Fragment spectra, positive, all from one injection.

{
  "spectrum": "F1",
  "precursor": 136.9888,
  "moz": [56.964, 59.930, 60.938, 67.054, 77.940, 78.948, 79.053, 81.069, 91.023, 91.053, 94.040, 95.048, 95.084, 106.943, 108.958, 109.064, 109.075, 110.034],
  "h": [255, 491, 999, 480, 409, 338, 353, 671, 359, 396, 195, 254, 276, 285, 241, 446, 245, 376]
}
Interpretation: Neutral losses: C2H4 to 108.958. Observed at 16.6 min.

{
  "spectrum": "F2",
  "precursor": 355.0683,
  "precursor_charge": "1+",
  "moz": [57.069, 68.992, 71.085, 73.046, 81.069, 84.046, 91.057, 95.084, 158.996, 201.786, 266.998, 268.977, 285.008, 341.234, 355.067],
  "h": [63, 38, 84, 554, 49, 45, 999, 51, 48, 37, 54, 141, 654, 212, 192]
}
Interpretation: Reads as metal adduct ion. (p = 0.97). Observed at 16.7 min.

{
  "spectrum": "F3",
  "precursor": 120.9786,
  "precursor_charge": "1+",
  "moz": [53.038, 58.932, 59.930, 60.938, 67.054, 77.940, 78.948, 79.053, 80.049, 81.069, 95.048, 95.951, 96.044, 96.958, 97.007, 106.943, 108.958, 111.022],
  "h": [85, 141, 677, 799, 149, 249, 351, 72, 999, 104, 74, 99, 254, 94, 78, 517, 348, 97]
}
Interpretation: Reads as inorganic or metal-containing ion. This scan alone may not settle the call. (p = 0.78). Observed at 16.6 min.

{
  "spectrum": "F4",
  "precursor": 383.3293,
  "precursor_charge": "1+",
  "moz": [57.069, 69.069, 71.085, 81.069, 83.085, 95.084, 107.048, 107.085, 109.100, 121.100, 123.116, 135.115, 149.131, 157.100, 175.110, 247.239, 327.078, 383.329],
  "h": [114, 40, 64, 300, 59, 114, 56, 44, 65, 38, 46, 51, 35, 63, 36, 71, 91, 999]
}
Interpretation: [M+H]+ of C27H42O; a weak lead is 3,5-cholestadien-7-one, CC(C)CCCC(C)C1CCC2C3C(=O)C=C4C=CCCC4(C)C3CCC12C or something close to it. Likely class: Steroids and steroid derivatives. (p = 0.51). Observed at 16.6 min.
Assigned peaks: m/z 383.329 precursor | m/z 247.239 C18H31+ | m/z 175.110 C12H15O+ | m/z 157.100 C12H13+ | m/z 149.131 C11H17+ | m/z 135.115 C10H15+ | m/z 123.116 C9H15+ | m/z 121.100 C9H13+ | m/z 109.100 C8H13+ | m/z 107.085 C8H11+ | m/z 107.048 C7H7O+ | m/z 95.084 C7H11+ | m/z 83.085 C6H11+ | m/z 81.069 C6H9+ | m/z 71.085 C5H11+ | m/z 69.069 C5H9+ | m/z 57.069 C4H9+
Candidates for C27H42O [M+H]+, with the chance of each: 0.41 3,5-cholestadien-7-one, CC(C)CCCC(C)C1CCC2C3C(=O)C=C4C=CCCC4(C)C3CCC12C | 0.20 CC(C)CCCC(C)C1CCC2C3=CC=C4CC(=O)CCC4(C)C3CCC21C | 0.06 CC(C)CCCC(C)C1CCC2C3=CC(=O)C4CC=CCC4(C)C3CCC21C | 0.33 something else

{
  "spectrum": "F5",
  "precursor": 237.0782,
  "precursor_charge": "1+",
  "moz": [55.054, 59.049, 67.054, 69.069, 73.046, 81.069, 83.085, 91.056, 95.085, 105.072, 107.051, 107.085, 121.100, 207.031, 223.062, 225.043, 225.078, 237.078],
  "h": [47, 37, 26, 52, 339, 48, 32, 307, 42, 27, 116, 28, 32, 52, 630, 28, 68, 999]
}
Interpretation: Reads as siloxane background ion. (p = 0.95). Observed at 16.6 min.

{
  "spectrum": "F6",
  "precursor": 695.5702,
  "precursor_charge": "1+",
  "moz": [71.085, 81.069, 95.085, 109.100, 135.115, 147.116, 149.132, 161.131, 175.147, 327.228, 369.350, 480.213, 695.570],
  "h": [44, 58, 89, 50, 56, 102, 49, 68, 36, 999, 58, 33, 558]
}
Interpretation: Probably CE 20:4, C47H76O2, as [M+Na]+. (p = 0.79). Observed at 16.7 min.
Assigned peaks: m/z 695.570 precursor | m/z 369.350 C27H45+ | m/z 161.131 C12H17+ | m/z 149.132 C11H17+ | m/z 147.116 C11H15+ | m/z 135.115 C10H15+ | m/z 109.100 C8H13+ | m/z 95.085 C7H11+ | m/z 81.069 C6H9+ | m/z 71.085 C5H11+

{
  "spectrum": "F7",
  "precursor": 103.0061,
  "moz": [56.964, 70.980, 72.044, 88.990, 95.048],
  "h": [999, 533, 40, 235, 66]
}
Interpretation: Likely calcium adduct ion: CaC2H7O2+. (p = 0.87). Observed at 16.6 min.

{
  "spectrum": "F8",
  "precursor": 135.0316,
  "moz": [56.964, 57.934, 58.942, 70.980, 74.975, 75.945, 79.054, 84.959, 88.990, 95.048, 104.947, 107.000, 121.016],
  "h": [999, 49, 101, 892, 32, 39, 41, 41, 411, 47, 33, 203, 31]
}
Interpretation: Neutral losses: C2H4 to 107.000, C2H6O to 88.990. Observed at 16.6 min.

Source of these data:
Mass spectrometer: Orbitrap Fusion Lumos
Run type: blank
Method: C18 HSS T3, positive mode
Project: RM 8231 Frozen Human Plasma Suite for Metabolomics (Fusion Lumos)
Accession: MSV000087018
